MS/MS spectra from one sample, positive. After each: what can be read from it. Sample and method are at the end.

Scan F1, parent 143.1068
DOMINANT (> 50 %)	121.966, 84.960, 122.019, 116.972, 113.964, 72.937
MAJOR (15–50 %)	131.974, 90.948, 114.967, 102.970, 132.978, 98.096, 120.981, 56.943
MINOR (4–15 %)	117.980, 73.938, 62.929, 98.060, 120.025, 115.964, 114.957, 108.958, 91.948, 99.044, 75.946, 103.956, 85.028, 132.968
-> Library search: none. Formula: undetermined. Low-mass fragments fit 98.096 C6H12N+, 85.028 C4H5O2+. Retention time: 4 s.

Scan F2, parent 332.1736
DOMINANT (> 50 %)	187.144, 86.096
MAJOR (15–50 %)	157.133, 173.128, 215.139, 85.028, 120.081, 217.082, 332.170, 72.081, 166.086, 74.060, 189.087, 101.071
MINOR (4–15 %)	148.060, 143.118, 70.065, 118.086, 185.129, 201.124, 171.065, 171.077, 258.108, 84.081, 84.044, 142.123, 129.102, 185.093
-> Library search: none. Formula: undetermined. Low-mass fragments fit 120.081 C8H10N+, 118.086 C5H12NO2+, 101.071 C4H9N2O+, 86.096 C5H12N+, 85.028 C4H5O2+, 84.081 C5H10N+, 84.044 C4H6NO+, 74.060 C3H8NO+, 72.081 C4H10N+, 70.065 C4H8N+. Retention time: 34 s.

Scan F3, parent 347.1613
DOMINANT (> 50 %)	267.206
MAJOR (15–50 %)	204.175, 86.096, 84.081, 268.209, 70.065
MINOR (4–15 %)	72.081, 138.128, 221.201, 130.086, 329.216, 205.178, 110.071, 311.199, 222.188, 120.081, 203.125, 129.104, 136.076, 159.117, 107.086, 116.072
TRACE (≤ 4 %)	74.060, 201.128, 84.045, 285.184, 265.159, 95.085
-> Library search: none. Formula: undetermined. Mass differences fit SO3 to 267.206. Low-mass fragments fit 159.117 C12H15+, 138.128 C9H16N+, 120.081 C8H10N+, 86.096 C5H12N+, 84.081 C5H10N+, 72.081 C4H10N+, 70.065 C4H8N+. Retention time: 122 s.

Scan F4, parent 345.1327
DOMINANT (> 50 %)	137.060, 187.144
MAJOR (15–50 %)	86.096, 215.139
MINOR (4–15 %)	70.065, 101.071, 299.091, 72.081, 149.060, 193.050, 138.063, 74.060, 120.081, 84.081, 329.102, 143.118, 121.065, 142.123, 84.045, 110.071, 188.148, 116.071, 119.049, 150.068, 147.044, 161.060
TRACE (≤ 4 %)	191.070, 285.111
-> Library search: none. Formula: undetermined. Mass differences fit C2H6O to 299.091. Low-mass fragments fit 120.081 C8H10N+, 101.071 C4H9N2O+, 86.096 C5H12N+, 84.081 C5H10N+, 74.060 C3H8NO+, 72.081 C4H10N+, 70.065 C4H8N+. Retention time: 133 s.

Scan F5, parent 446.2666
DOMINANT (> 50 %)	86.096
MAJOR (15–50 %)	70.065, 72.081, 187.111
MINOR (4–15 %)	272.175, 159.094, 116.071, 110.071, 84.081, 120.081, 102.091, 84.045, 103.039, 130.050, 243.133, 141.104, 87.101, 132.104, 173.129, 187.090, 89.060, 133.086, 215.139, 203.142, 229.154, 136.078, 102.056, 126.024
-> Tentative composition C20H37N4O7+. The selected precursor is its M+1 isotope peak. Retention time: 135 s.

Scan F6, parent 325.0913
DOMINANT (> 50 %)	163.039 [C9H7O3+]
MAJOR (15–50 %)	126.022, 194.056, 262.118
MINOR (4–15 %)	164.042, 278.142, 69.070 [C5H9+], 164.073, 86.096, 182.081, 70.065, 81.070 [C6H9+]
TRACE (≤ 4 %)	95.085, 93.070, 145.029, 325.091 [C15H17O8+ (precursor)], 120.081, 153.128, 72.081, 107.086
-> [M+H-H2O]+ of C15H18O9; probably Caffeic acid hexoside, O=C(C=Cc1ccc(O)c(O)c1)OC1OC(CO)C(O)C(O)C1O or a near isomer. A better scan would help confirm this. Retention time: 163 s.
Possible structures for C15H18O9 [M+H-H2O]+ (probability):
  Caffeic acid hexoside, O=C(C=Cc1ccc(O)c(O)c1)OC1OC(CO)C(O)C(O)C1O: 0.16
  O=C(C=Cc1ccc(O)c(O)c1)OC1C(O)OC(CO)C(O)C1O: 0.04
  O=CC(OC(=O)C=Cc1ccc(O)c(O)c1)C(O)C(O)C(O)CO: 0.03
  none of these: 0.77

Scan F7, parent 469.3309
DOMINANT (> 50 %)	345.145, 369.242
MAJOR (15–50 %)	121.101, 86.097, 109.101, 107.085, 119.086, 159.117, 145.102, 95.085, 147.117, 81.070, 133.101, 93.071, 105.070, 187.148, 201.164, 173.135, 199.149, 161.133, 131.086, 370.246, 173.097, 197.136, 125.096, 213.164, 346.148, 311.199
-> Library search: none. Formula: undetermined. Low-mass fragments fit 161.133 C12H17+, 159.117 C12H15+, 147.117 C11H15+, 145.102 C11H13+, 133.101 C10H13+, 131.086 C10H11+, 121.101 C9H13+, 119.086 C9H11+, 109.101 C8H13+, 107.085 C8H11+, 105.070 C8H9+, 95.085 C7H11+, 93.071 C7H9+, 86.097 C5H12N+, 81.070 C6H9+. Retention time: 206 s.

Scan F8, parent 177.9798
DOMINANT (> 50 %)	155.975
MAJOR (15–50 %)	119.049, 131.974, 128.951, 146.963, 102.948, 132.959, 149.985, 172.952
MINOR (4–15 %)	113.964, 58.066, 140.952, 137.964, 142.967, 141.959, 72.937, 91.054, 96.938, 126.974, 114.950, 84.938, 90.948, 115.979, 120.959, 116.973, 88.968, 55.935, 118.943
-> Likely inorganic or metal-containing ion. Retention time: 474 s.

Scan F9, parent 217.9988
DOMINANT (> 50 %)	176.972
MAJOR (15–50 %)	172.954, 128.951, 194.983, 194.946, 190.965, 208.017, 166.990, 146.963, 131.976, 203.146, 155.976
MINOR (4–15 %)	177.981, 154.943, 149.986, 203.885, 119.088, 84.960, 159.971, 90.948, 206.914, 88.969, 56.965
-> Likely inorganic or metal-containing ion. Retention time: 488 s.

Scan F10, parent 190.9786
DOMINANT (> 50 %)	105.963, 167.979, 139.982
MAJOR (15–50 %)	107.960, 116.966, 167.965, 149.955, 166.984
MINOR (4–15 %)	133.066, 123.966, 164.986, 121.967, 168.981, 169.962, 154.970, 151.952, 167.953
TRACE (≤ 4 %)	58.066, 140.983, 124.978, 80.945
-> Likely inorganic or metal-containing ion. Retention time: 540 s.

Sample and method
Sample origin: Mus musculus
Acquired on: Q-Exactive
Preparation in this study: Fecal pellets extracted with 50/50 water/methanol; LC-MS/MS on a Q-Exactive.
Sample: extract: 50/50 water/methanol; dose: 8 weeks; treatment: intermittent hypoxia (IHH); latitude and longitude as deposited: 32.84 N, 117.26 W; genotype: LDLR knockout; setting: In chamber; time: collection 12; medium: high-fat diet; cage: 1; material: feces
Data set: Mouse Fecal Metabolites
